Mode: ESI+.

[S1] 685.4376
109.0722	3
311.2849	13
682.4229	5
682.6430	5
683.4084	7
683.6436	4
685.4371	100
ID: Ion formula C42H63NaO4P+; adduct and structure open. Another ion of the same compound would help confirm this. Eluted at 7.9 min.

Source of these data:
Organism: Staphylococcus sp.
Mass spectrometer: impact HD
Study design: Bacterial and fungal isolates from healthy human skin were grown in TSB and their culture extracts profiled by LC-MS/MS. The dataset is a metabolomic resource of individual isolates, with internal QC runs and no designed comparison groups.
This injection: setting: human skin isolate; extract: SPE HLB, 100% MeOH elution; material: culture extract of skin isolate; medium: TSB
Dataset: Human Skin Microbiome Isolates
Keywords: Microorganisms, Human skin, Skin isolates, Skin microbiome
